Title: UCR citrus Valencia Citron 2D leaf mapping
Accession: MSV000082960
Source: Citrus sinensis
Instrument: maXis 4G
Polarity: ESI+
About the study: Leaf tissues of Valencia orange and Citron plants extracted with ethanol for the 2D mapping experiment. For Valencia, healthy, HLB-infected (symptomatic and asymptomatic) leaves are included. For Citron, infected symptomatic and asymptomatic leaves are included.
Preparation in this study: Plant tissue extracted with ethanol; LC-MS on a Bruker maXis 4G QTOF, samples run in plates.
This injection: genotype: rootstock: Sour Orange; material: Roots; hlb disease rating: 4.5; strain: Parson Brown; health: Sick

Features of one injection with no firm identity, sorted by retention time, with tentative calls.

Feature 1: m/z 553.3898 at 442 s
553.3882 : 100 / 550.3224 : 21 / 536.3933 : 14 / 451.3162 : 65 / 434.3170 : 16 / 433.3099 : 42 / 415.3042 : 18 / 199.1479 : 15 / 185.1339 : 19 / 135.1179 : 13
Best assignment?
Assigned ions: 433.3099 C30H41O2+, 199.1479 C15H19+, 185.1339 C14H17+, 135.1179 C10H15+. Best ion formula, uncertain: C35H53O5+.

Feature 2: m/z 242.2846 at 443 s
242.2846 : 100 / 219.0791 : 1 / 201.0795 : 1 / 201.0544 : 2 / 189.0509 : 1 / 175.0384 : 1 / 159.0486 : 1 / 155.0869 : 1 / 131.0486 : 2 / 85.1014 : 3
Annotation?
Composition C16H36N+; not identified further.

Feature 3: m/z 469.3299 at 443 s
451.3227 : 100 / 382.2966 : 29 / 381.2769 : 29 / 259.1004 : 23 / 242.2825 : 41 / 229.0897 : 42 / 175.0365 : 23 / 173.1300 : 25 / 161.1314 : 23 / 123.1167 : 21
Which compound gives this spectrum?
Best ion formula, uncertain: C30H45O4+.

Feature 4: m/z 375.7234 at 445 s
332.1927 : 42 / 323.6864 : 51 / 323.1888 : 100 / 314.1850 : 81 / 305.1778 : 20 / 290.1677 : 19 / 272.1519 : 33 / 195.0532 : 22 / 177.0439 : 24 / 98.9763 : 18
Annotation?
Unassigned.

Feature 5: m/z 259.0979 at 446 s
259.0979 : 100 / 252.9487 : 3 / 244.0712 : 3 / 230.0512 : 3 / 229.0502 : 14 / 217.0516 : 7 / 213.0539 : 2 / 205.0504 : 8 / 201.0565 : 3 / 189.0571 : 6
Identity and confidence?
Composition C15H15O4+; not identified further. This scan alone may not settle the call. (p = 0.98).
Ranked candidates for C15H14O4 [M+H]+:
- 5-Methoxyseselin, COc1cc2c(c3oc(=O)ccc13)C=CC(C)(C)O2 6%
- Alloxanthoxyletin, COc1cc2oc(=O)ccc2c2c1C=CC(C)(C)O2 4%
- something else 90%

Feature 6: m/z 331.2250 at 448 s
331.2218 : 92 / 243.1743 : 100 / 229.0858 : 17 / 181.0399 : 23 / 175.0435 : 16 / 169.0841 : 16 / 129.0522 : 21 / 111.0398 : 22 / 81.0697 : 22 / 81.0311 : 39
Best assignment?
Best ion formula, uncertain: C19H32NaO3+. Class: Prenol lipids. This scan alone may not settle the call. (p = 0.69).
Ranked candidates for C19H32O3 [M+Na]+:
- CC1=CC2C(CC1OC(=O)C(C)C)C(C)CCC2C(C)(C)O 14%
- something else 86%

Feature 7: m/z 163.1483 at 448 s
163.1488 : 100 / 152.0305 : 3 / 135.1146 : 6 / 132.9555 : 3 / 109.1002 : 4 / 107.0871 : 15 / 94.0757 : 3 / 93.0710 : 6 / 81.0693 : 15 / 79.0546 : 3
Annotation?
Composition C12H19+; not identified further. This scan alone may not settle the call.

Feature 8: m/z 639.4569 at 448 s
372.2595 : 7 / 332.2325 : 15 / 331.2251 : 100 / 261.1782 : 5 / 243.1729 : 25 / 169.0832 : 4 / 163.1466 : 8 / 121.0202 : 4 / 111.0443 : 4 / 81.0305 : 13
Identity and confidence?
Best ion formula, uncertain: C38H64NaO6+. (p = 0.51)

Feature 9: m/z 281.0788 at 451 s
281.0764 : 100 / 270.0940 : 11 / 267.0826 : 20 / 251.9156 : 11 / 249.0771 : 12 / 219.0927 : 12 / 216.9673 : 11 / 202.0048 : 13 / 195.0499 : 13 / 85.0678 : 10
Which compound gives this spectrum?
Composition C15H14NaO4+; not identified further. This ion alone may not settle the call. Some main peaks are unassigned, so the spectrum may be mixed.

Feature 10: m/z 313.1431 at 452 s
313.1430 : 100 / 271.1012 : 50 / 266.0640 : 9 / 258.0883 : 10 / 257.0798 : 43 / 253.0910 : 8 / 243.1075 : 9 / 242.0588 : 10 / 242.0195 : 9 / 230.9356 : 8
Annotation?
Best ion formula, uncertain: C19H21O4+.

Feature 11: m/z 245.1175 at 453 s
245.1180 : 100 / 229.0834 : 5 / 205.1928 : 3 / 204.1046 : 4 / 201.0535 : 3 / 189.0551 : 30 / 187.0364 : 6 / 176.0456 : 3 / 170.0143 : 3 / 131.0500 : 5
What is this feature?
Peaks explained: 201.0535 C12H9O3+, 189.0551 C11H9O3+, 131.0500 C9H7O+. Likely formula C15H16O3 ([M+H]+, ion C15H17O3+). Class: Coumarins and derivatives. (p = 0.90).
Ranked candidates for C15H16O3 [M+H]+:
- Osthole, COc1ccc2ccc(=O)oc2c1CC=C(C)C 25%
- 7-methoxy-8-pent-2-enylchromen-2-one, CCC=CCc1c(OC)ccc2ccc(=O)oc12 8%
- something else 67%

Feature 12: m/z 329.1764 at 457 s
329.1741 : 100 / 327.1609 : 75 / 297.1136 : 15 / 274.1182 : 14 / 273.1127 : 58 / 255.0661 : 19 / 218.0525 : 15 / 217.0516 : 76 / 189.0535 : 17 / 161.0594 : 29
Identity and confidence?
Best ion formula, uncertain: C20H25O4+. This scan alone may not settle the call.

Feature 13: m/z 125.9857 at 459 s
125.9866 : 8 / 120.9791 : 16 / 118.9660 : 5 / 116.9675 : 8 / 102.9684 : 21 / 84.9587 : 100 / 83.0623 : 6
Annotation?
Probably not a sample metabolite as such: calcium adduct ion, CaC3H4NO2+. (p = 0.89)

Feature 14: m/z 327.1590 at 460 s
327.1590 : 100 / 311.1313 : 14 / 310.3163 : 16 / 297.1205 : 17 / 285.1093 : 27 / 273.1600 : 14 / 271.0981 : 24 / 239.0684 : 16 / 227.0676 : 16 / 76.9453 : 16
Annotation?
Fragment formulas: 271.0981 C16H15O4+, 239.0684 C15H11O3+. Best ion formula, uncertain: C20H23O4+. Some main peaks are unassigned, so the spectrum may be mixed.

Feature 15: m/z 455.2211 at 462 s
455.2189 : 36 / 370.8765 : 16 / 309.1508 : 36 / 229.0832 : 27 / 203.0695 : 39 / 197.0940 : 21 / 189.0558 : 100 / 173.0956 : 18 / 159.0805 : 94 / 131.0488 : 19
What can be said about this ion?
Formula candidates: C22H35N2O6S+, score 0.11.

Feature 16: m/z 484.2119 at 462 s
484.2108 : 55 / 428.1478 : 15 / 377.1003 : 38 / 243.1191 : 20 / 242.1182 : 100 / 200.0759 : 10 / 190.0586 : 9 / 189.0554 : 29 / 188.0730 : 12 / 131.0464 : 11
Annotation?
Best ion formula, uncertain: C30H30NO5+. (p = 0.79)

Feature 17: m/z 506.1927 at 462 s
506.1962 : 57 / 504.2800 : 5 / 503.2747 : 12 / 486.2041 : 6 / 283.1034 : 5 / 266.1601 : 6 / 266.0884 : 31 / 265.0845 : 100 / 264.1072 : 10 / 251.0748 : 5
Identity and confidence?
Best ion formula, uncertain: C30H29NNaO5+. This ion alone may not settle the call. (p = 0.77)

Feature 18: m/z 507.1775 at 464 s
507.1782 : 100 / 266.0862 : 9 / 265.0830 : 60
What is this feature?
Best ion formula, uncertain: C30H28NaO6+. (p = 0.64)

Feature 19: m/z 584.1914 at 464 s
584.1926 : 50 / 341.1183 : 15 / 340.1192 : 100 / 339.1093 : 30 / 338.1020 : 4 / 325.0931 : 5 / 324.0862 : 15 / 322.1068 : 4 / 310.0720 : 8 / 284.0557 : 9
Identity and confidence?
[M+H]+ of C33H29NO9; a weak lead is Cn1c2c(OC3c4c(ccc5ccc(=O)oc45)OC(C)(C)C3O)c(O)ccc2c(=O)c2c(O)cc3c(c21)C=CC(C)(C)O3 or something close to it. Class: Quinolines and derivatives. (p = 0.52).
Ranked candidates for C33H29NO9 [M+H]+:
- Cn1c2c(OC3c4c(ccc5ccc(=O)oc45)OC(C)(C)C3O)c(O)ccc2c(=O)c2c(O)cc3c(c21)C=CC(C)(C)O3 41%
- something else 59%

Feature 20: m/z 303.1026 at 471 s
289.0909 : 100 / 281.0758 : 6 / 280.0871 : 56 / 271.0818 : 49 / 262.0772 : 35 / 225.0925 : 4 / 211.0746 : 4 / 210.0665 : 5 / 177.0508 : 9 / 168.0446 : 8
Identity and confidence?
Likely metal adduct ion. (p = 0.60)

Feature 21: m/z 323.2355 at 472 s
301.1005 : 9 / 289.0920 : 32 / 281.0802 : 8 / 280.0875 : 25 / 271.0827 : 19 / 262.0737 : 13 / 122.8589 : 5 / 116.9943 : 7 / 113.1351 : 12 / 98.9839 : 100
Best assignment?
[M+H]+ of C16H35O4P; best candidate, uncertain: Bis(2-ethylhexyl) phosphate, CCCCC(CC)COP(=O)(O)OCC(CC)CCCC. Some main peaks are unassigned, so the spectrum may be mixed.

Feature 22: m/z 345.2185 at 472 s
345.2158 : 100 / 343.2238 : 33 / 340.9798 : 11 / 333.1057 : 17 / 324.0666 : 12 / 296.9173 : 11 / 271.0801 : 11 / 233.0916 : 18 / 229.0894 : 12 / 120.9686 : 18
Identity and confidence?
Best ion formula, uncertain: C16H35NaO4P+. This scan alone may not settle the call.

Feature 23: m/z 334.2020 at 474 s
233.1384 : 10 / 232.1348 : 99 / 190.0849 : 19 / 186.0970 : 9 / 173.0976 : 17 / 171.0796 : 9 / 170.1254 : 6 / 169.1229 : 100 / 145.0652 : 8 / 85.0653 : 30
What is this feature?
Likely formula C19H27NO4 ([M+H]+, ion C19H28NO4+). (p = 0.86)

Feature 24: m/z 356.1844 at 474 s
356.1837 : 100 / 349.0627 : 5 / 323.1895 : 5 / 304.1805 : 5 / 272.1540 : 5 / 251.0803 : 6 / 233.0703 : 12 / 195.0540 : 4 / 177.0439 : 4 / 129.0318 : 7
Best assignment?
Composition C19H27NNaO4+; not identified further. This ion alone may not settle the call.

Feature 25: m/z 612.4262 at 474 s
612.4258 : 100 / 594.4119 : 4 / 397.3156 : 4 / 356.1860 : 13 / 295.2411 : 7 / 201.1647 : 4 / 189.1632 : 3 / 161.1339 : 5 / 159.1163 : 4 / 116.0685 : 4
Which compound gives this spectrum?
Best ion formula, uncertain: C37H58NO6+. This scan alone may not settle the call. (p = 0.88)

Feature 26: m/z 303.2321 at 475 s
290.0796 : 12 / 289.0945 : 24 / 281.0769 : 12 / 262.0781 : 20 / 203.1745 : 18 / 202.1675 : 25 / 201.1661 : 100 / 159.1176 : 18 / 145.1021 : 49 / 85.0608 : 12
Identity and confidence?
Fragment formulas: 159.1176 C12H15+, 145.1021 C11H13+. Best ion formula, uncertain: C20H31O2+. Some main peaks are unassigned, so the spectrum may be mixed.

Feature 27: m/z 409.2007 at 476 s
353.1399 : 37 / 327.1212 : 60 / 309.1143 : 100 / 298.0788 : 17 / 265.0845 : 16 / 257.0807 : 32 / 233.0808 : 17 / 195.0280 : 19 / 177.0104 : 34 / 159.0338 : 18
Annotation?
Peaks explained: 353.1399 C21H21O5+, 327.1212 C19H19O5+, 309.1143 C19H17O4+, 257.0807 C15H13O4+. Best ion formula, uncertain: C25H29O5+. (p = 0.69)

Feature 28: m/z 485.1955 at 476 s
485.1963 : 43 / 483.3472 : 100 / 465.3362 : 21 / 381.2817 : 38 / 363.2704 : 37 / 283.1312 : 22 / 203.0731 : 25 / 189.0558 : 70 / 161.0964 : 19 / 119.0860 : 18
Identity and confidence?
Composition C30H29O6+; not identified further. This scan alone may not settle the call. Some main peaks are unassigned, so the spectrum may be mixed.

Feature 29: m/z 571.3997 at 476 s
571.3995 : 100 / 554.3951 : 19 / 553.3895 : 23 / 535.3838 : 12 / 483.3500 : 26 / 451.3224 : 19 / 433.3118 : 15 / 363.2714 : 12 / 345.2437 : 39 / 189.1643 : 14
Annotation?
Best ion formula, uncertain: C35H55O6+. This scan alone may not settle the call. (p = 0.80)

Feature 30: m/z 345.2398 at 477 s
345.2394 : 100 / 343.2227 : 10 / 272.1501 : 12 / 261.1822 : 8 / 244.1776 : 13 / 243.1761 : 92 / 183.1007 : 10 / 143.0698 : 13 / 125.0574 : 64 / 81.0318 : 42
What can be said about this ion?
Likely formula C20H34O3 ([M+Na]+, ion C20H34NaO3+). (p = 0.80).
Ranked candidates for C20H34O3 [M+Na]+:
- CC(C)CC(=O)OC1CC2(C)OC(C)(C)C1CC1C(C)CCC12 11%
- CC1=CCC2(C)CCC(O)(C(C)C)C2C(OC(=O)CC(C)C)C1 5%
- CCC(C)C(=O)OC(C)(C)C12CC3CC(C1)C(C(C)(C)O)(C3)C2 4%
- something else 80%

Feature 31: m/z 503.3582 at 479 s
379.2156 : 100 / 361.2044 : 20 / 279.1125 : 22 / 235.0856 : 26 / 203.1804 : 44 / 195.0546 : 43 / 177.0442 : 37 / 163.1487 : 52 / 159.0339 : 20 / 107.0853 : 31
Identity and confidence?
Low-mass fragments fit 163.1487 C12H19+.

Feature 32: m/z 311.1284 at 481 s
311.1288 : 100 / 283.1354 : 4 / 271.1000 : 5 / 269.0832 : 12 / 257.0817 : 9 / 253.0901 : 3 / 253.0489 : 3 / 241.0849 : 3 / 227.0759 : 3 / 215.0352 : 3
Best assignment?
Main product ions: 283.1354 C18H19O3+, 269.0832 C16H13O4+, 257.0817 C15H13O4+. Best ion formula, uncertain: C19H19O4+. (p = 0.60).
Ranked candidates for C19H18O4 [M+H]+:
- Dipetalolactone, CC1(C)C=Cc2c(c3c(c4ccc(=O)oc24)OC(C)(C)C=C3)O1 20%
- CCCc1cc(=O)oc2c1c1c(c3occc32)C=CC(C)(C)O1 8%
- something else 72%

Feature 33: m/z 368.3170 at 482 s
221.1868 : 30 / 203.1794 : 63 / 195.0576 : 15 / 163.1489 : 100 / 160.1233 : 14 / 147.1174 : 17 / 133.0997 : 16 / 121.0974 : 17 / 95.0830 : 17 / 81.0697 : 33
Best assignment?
Best ion formula, uncertain: C22H42NO3+. This scan alone may not settle the call.

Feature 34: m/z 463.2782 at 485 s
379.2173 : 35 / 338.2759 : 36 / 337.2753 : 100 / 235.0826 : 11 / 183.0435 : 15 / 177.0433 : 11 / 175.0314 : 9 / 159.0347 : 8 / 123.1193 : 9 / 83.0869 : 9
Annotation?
Likely formula C23H43O7P ([M+H]+, ion C23H44O7P+). This scan alone may not settle the call. (p = 0.85).
Ranked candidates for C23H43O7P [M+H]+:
- CCCCCC=CCC=CCCCCCCCC(=O)OCC(O)COP(=O)(O)OCC 40%
- CCCCCC=CCC=CCCCCCCCC(=O)OCC(O)COP(=O)(OC)OC (in silico) 3%
- CCCCCC=CCC=CCCCCCCCC(=O)OC(CO)COP(=O)(O)OCC (in silico) 3%
- something else 54%
